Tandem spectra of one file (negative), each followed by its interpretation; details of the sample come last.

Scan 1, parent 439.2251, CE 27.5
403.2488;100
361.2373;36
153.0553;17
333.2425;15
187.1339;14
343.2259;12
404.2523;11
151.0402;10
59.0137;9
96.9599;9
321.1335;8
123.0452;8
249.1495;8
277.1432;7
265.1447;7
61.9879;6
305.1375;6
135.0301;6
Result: Ion formula probably C24H36ClO5-. (p = 0.81).
Annotated peaks: 403.2488 C24H35O5- loss of HCl | 265.1447 C15H21O4- | 249.1495 C15H21O3- | 187.1339 C10H19O3- | 153.0553 C8H9O3- | 151.0402 C8H7O3- | 135.0301 C4H7O5- | 123.0452 C7H7O2- | 59.0137 C2H3O2-

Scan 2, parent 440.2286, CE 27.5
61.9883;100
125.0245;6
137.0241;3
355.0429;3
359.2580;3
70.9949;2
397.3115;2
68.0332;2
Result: Ion formula probably C22H34NO8-. (p = 0.73).
Annotated peaks: 125.0245 C6H5O3-

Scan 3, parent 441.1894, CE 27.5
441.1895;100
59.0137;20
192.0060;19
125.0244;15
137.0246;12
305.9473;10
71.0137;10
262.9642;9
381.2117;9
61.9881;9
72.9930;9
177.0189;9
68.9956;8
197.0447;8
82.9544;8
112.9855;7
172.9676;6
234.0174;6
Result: Fragments with one fitting formula: 125.0244 C6H5O3-, 72.9930 C2HO3-, 71.0137 C3H3O2-, 59.0137 C2H3O2-.

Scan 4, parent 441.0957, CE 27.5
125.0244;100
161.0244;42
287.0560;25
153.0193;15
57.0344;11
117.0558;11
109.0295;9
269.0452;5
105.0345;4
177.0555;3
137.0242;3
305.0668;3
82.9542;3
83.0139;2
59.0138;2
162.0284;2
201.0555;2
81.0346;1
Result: Formula candidates: C19H22O10P-, score 0.71; C20H22ClO9-, score 0.09. Top candidate: [M-H]- of C19H23O10P. Assuming C19H22O10P-: assigned ions: 287.0560 C15H11O6-, 269.0452 C15H9O5-, 161.0244 C9H5O3-, 153.0193 C7H5O4-, 125.0244 C6H5O3-, 117.0558 C5H9O3-, 109.0295 C6H5O2-, 57.0344 C3H5O-.

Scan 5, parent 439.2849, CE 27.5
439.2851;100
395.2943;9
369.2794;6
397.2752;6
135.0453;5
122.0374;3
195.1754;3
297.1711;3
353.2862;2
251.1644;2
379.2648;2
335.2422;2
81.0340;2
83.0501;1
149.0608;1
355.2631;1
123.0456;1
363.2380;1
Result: The ion is C28H39O4-. Class: Phenols. (p = 1.00).
Annotated peaks: 439.2851 precursor | 397.2752 C26H37O3- loss of C2H2O | 379.2648 C26H35O2- loss of C2H4O2 | 369.2794 C25H37O2- loss of C3H2O2 | 353.2862 C25H37O- loss of C3H2O3 | 195.1754 C13H23O- | 149.0608 C9H9O2- | 135.0453 C8H7O2- | 123.0456 C7H7O2- | 122.0374 C7H6O2-• | 83.0501 C5H7O- | 81.0340 C5H5O-

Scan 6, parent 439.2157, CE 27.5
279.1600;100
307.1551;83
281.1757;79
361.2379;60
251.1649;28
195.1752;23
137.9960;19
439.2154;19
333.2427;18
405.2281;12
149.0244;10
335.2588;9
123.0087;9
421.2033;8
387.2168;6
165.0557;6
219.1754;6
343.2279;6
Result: Ion formula probably C23H35O6S-. (p = 0.55).
Annotated peaks: 439.2154 precursor | 405.2281 C23H33O6- loss of H2S | 387.2168 C23H31O5- loss of H4OS | 361.2379 C22H33O4- loss of CH2O2S | 343.2279 C22H31O3- loss of CH4O3S | 335.2588 C21H35O3- | 333.2427 C21H33O3- | 307.1551 C17H23O5- | 281.1757 C16H25O4- | 279.1600 C16H23O4- | 251.1649 C15H23O3- | 219.1754 C15H23O- | 195.1752 C13H23O- | 165.0557 C9H9O3- | 149.0244 C8H5O3-

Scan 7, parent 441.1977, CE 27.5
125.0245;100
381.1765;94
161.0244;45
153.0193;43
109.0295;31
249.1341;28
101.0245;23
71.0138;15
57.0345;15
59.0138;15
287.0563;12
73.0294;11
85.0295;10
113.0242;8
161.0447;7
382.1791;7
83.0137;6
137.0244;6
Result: Ion formula probably C18H33O12-. (p = 0.88).
Annotated peaks: 381.1765 C16H29O10- loss of C2H4O2 | 249.1341 C11H21O6- | 161.0447 C6H9O5- | 161.0244 C9H5O3- | 153.0193 C7H5O4- | 137.0244 C7H5O3- | 125.0245 C6H5O3- | 113.0242 C5H5O3- | 109.0295 C6H5O2- | 101.0245 C4H5O3- | 85.0295 C4H5O2- | 83.0137 C4H3O2- | 73.0294 C3H5O2- | 71.0138 C3H3O2- | 59.0138 C2H3O2- | 57.0345 C3H5O-

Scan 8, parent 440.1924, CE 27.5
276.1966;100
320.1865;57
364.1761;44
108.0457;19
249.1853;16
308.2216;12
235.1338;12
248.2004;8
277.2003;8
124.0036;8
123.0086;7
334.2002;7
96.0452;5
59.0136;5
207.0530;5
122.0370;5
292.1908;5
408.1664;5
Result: Ion formula probably C21H30NO9-. (p = 0.80).
Annotated peaks: 408.1664 C20H26NO8- loss of CH4O | 364.1761 C19H26NO6- loss of C2H4O3 | 320.1865 C18H26NO4- | 276.1966 C17H26NO2- | 249.1853 C16H25O2- | 235.1338 C14H19O3- | 108.0457 C6H6NO- | 96.0452 C5H6NO- | 59.0136 C2H3O2-

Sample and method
Study organism: Ardisia japonica
Mass spectrometer: Q Exactive
Dataset: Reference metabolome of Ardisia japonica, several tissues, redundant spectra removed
